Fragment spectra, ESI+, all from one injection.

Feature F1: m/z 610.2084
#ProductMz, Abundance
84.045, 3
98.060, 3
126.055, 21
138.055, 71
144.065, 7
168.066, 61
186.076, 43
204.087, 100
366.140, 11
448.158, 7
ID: C23H36N3O16+; most likely C23H35N3O16 as [M+H]+. No structure assigned. (p = 0.73). Retention time: 405 s.
Peak assignments: m/z 126.055 C6H8NO2+ | m/z 138.055 C7H8NO2+ | m/z 144.065 C6H10NO3+ | m/z 168.066 C8H10NO3+ | m/z 186.076 C8H12NO4+ | m/z 204.087 C8H14NO5+ | m/z 366.140 C14H24NO10+

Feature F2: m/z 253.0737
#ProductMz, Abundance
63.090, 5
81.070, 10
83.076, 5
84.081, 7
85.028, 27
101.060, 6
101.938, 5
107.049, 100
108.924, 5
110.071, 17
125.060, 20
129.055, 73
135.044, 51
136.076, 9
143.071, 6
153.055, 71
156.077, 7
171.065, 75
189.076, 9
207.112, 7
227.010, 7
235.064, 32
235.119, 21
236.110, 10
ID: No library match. Tentative formulas, best first: C9H17O6S+, score 0.31. Losses from the precursor: H2O to 235.064. By mass alone: 136.076 C8H10NO+, 129.055 C6H9O3+, 125.060 C7H9O2+, 110.071 C5H8N3+, 107.049 C7H7O+, 101.060 C5H9O2+, 85.028 C4H5O2+, 84.081 C5H10N+, 81.070 C6H9+. Retention time: 406 s.

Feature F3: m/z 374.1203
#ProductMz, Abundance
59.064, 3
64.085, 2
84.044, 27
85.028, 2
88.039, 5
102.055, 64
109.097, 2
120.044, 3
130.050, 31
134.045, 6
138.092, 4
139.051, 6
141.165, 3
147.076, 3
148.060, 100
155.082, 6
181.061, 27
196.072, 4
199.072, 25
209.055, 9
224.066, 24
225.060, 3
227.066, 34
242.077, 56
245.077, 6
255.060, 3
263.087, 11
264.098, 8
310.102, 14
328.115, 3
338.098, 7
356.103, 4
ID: C14H20N3O9+; most likely C14H19N3O9 as [M+H]+. No structure assigned. (p = 0.87). Retention time: 404 s.
Peak assignments: m/z 84.044 C4H6NO+ | m/z 88.039 C3H6NO2+ | m/z 102.055 C4H8NO2+ | m/z 130.050 C5H8NO3+ | m/z 134.045 C4H8NO4+ | m/z 138.092 C8H12NO+ | m/z 139.051 C6H7N2O2+ | m/z 148.060 C5H10NO4+ | m/z 155.082 C7H11N2O2+ | m/z 181.061 C8H9N2O3+ | m/z 199.072 C8H11N2O4+ | m/z 209.055 C9H9N2O4+ | m/z 224.066 C9H10N3O4+ | m/z 227.066 C9H11N2O5+ | m/z 242.077 C9H12N3O5+ | m/z 245.077 C9H13N2O6+ | m/z 263.087 C9H15N2O7+ | m/z 264.098 C12H14N3O4+ | m/z 310.102 C13H16N3O6+ (loss of CH2O2 + H2O) | m/z 338.098 C14H16N3O7+ (loss of 2 H2O)
Candidates, with the chance of each: O=C(O)CCC(NC(=O)C(CC(=O)O)NC(=O)C1CCC(=O)N1)C(=O)O as [M+H]+ (in silico), p=13% | Glu-Asp-Glu, NC(CCC(=O)O)C(=O)NC(CC(=O)O)C(=O)NC(CCC(=O)O)C(=O)O as [M+H-H2O]+, p=7% | none of these, p=80%

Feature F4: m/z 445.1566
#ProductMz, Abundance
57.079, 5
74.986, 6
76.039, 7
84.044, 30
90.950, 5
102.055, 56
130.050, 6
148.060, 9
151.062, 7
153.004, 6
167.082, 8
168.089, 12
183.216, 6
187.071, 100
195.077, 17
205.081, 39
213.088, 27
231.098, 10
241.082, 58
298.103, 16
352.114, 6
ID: Best ion formula, uncertain: C17H25N4O10+. (p = 0.70). Retention time: 417 s.
Peak assignments: m/z 76.039 C2H6NO2+ | m/z 84.044 C4H6NO+ | m/z 102.055 C4H8NO2+ | m/z 130.050 C5H8NO3+ | m/z 148.060 C5H10NO4+ | m/z 167.082 C8H11N2O2+ | m/z 168.089 C8H12N2O2+• | m/z 187.071 C7H11N2O4+ | m/z 195.077 C9H11N2O3+ | m/z 205.081 C7H13N2O5+ | m/z 213.088 C9H13N2O4+ | m/z 231.098 C9H15N2O5+ | m/z 241.082 C10H13N2O5+ | m/z 298.103 C12H16N3O6+ | m/z 352.114 C15H18N3O7+ (loss of C2H7NO3)
Candidates for C17H24N4O10 [M+H]+, with the chance of each: C=C1CCN(C2OC(C(=O)NCC(=O)NC(CCC(=O)O)C(=O)O)C(O)C2O)C(=O)N1, p=6% | O=C(O)CCC(NC(=O)CNC(=O)C(CCC(=O)O)NC(=O)C1CCC(=O)N1)C(=O)O (in silico), p=4% | O=C(O)CCC(NC(=O)C(CCC(=O)O)NC(=O)C1CCC(=O)N1)C(=O)NCC(=O)O (in silico), p=3% | none of these, p=87%

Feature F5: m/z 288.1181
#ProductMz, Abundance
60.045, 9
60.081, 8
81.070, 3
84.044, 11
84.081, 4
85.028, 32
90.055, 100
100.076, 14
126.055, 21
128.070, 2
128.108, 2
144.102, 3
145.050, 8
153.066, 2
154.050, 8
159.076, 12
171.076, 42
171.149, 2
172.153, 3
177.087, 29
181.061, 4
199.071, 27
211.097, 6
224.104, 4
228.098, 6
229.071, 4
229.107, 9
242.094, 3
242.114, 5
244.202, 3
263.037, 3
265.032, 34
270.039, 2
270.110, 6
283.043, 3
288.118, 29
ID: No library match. No formula scored well. Losses from the precursor: C5H7NO3 to 159.076. By mass alone: 171.076 C7H11N2O3+, 159.076 C6H11N2O3+, 154.050 C7H8NO3+, 145.050 C6H9O4+, 126.055 C6H8NO2+, 100.076 C5H10NO+, 90.055 C3H8NO2+, 85.028 C4H5O2+, 84.044 C4H6NO+, 60.081 C3H10N+, 60.045 C2H6NO+. Retention time: 407 s.

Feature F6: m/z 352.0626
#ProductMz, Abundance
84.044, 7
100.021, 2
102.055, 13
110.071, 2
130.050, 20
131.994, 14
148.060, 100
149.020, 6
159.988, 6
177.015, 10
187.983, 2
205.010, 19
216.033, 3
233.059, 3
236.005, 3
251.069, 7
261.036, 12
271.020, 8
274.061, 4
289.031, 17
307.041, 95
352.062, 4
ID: C11H18N3O6S2+; most likely C11H17N3O6S2 as [M+H]+. No structure assigned. Likely class: Carboxylic acids and derivatives. (p = 0.81). Retention time: 409 s.
Peak assignments: m/z 84.044 C4H6NO+ | m/z 102.055 C4H8NO2+ | m/z 130.050 C5H8NO3+ | m/z 148.060 C5H10NO4+ | m/z 149.020 C4H9N2S2+ | m/z 205.010 C6H9N2O2S2+ | m/z 251.069 C8H15N2O5S+ | m/z 261.036 C9H13N2O3S2+ (loss of C2H5NO3) | m/z 271.020 C10H11N2O3S2+ (loss of CH7NO3) | m/z 289.031 C10H13N2O4S2+ (loss of CH5NO2) | m/z 307.041 C10H15N2O5S2+ (loss of CH3NO) | m/z 352.062 precursor

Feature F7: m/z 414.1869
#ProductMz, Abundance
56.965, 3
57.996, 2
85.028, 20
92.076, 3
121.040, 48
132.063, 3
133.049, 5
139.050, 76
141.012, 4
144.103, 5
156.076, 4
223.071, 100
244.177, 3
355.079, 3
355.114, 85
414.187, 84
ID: Best ion formula, uncertain: C18H28N3O8+. (p = 0.70). Retention time: 417 s.
Peak assignments: m/z 85.028 C4H5O2+ | m/z 121.040 C6H5N2O+ | m/z 133.049 C5H9O4+ | m/z 139.050 C6H7N2O2+ | m/z 144.103 C7H14NO2+ | m/z 223.071 C10H11N2O4+ | m/z 355.114 C15H19N2O8+ (loss of C3H9N) | m/z 414.187 precursor
Candidates for C18H27N3O8 [M+H]+, with the chance of each: C[N+](C)(C)CC(CC(=O)[O-])OC(=O)c1cn(C2OC(CO)C(O)C2O)ccc1=N (in silico), p=11% | none of these, p=89%

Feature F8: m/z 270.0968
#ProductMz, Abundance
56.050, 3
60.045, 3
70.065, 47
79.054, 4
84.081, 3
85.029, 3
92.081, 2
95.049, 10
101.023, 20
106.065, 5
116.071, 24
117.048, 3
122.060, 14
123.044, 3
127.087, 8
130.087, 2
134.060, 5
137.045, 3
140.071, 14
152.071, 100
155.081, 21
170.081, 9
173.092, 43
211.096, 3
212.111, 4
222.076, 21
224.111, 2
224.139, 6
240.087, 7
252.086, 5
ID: Best ion formula, uncertain: C12H16NO6+. (p = 0.89). Retention time: 417 s.
Peak assignments: m/z 70.065 C4H8N+ | m/z 79.054 C6H7+ | m/z 95.049 C6H7O+ | m/z 101.023 C4H5O3+ | m/z 106.065 C7H8N+ | m/z 116.071 C5H10NO2+ | m/z 122.060 C7H8NO+ | m/z 134.060 C8H8NO+ | m/z 140.071 C7H10NO2+ | m/z 152.071 C8H10NO2+ | m/z 170.081 C8H12NO3+ | m/z 222.076 C11H12NO4+ (loss of CH4O2) | m/z 240.087 C11H14NO5+ (loss of CH2O) | m/z 252.086 C12H14NO5+ (loss of H2O)

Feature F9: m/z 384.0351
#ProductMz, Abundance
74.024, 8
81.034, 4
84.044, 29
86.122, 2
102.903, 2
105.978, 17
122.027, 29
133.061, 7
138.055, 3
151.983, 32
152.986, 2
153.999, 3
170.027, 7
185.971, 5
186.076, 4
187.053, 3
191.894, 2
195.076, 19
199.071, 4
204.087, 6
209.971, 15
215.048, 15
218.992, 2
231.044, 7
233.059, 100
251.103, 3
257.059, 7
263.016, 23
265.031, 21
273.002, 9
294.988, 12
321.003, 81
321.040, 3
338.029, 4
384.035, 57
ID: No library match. No formula scored well. By mass alone: 84.044 C4H6NO+, 74.024 C2H4NO2+. Retention time: 411 s.

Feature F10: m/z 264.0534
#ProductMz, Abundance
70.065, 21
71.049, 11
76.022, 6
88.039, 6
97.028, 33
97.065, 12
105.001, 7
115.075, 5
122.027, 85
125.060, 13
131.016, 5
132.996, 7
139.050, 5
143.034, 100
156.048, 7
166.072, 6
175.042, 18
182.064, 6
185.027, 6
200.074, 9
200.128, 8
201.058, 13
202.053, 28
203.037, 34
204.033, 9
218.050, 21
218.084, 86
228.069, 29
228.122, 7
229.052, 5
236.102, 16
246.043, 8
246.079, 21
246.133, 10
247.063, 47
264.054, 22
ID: Best ion formula, uncertain: C9H14NO6S+. Likely class: Carboxylic acids and derivatives. (p = 0.82). Retention time: 409 s.
Peak assignments: m/z 70.065 C4H8N+ | m/z 71.049 C4H7O+ | m/z 76.022 C2H6NS+ | m/z 88.039 C3H6NO2+ | m/z 97.028 C5H5O2+ | m/z 97.065 C6H9O+ | m/z 105.001 C3H5O2S+ | m/z 115.075 C6H11O2+ | m/z 122.027 C3H8NO2S+ | m/z 125.060 C7H9O2+ | m/z 131.016 C5H7O2S+ | m/z 132.996 C4H5O3S+ | m/z 143.034 C6H7O4+ | m/z 156.048 C7H10NOS+ | m/z 175.042 C7H11O3S+ (loss of C2H3NO3) | m/z 185.027 C8H9O3S+ (loss of CH5NO3) | m/z 202.053 C8H12NO3S+ (loss of CH2O3) | m/z 203.037 C8H11O4S+ (loss of CH3NO2) | m/z 204.033 C7H10NO4S+ (loss of C2H4O2) | m/z 246.043 C9H12NO5S+ (loss of H2O) | m/z 264.054 precursor

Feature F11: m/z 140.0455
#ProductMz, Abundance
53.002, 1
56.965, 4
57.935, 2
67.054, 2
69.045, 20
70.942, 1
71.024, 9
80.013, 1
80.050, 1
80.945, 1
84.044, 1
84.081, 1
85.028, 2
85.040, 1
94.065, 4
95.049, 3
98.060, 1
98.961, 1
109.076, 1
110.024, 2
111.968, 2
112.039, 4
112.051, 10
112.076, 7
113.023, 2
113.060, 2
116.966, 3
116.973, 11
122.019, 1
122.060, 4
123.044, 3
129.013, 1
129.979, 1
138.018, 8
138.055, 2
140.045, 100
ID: Best ion formula, uncertain: C5H6N3O2+. Retention time: 409 s.

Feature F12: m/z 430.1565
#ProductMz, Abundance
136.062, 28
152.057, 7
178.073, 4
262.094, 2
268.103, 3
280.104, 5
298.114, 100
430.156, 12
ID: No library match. Tentative formulas, best first: C16H24N5O9+, score 0.68. If right, neutral C16H23N5O9, [M+H]+. Assuming C16H24N5O9+: peaks explained: 298.114 C11H16N5O5+, 280.104 C11H14N5O4+, 152.057 C5H6N5O+, 136.062 C5H6N5+. Losses from the precursor: C5H8O4 to 298.114. Retention time: 406 s.

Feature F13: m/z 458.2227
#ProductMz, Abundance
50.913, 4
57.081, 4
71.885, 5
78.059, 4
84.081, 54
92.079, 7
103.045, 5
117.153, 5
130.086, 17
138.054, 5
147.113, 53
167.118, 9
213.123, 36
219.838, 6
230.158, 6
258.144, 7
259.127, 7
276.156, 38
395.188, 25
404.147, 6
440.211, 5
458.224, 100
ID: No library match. No formula scored well. By mass alone: 167.118 C9H15N2O+, 147.113 C6H15N2O2+, 130.086 C6H12NO2+, 84.081 C5H10N+. Retention time: 403 s.

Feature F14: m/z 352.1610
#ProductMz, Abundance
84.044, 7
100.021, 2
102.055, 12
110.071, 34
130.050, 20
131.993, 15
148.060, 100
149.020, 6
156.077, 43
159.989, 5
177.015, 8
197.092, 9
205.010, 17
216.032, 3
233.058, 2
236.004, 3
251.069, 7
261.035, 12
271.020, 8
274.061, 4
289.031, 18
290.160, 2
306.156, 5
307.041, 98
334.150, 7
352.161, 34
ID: Best ion formula, uncertain: C15H22N5O5+. (p = 0.57). Retention time: 407 s.
Peak assignments: m/z 84.044 C4H6NO+ | m/z 102.055 C4H8NO2+ | m/z 110.071 C5H8N3+ | m/z 130.050 C5H8NO3+ | m/z 131.993 C3H2NO5+ | m/z 148.060 C5H10NO4+ | m/z 149.020 C3H5N2O5+ | m/z 156.077 C6H10N3O2+ | m/z 197.092 C9H13N2O3+ | m/z 306.156 C14H20N5O3+ (loss of CH2O2) | m/z 334.150 C15H20N5O4+ (loss of H2O) | m/z 352.161 precursor

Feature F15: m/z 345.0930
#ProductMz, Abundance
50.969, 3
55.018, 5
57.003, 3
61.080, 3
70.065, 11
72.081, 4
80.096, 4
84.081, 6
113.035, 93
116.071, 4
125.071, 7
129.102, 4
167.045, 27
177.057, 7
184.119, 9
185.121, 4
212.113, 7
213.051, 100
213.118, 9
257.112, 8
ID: Best ion formula, uncertain: C13H17N2O9+. (p = 0.79). Retention time: 416 s.
Peak assignments: m/z 55.018 C3H3O+ | m/z 70.065 C4H8N+ | m/z 72.081 C4H10N+ | m/z 84.081 C5H10N+ | m/z 113.035 C4H5N2O2+ | m/z 116.071 C5H10NO2+ | m/z 125.071 C6H9N2O+ | m/z 129.102 C6H13N2O+ | m/z 167.045 C7H7N2O3+ | m/z 213.051 C8H9N2O5+

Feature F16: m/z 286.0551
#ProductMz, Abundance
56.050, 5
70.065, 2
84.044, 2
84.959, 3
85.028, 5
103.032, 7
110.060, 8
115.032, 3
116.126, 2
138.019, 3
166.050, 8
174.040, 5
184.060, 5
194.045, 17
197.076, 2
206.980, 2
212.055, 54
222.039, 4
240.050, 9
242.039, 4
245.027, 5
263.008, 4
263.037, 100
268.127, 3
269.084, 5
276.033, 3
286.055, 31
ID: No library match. No formula scored well. Losses from the precursor: C2H2O3 to 212.055. By mass alone: 110.060 C6H8NO+, 85.028 C4H5O2+. Retention time: 410 s.

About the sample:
Sample origin: Homo sapiens
Method: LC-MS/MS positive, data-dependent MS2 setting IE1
Material: meconium
Title: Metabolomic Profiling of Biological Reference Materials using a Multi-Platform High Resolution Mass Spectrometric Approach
Keywords: Metabolomics, Biofluid
MassIVE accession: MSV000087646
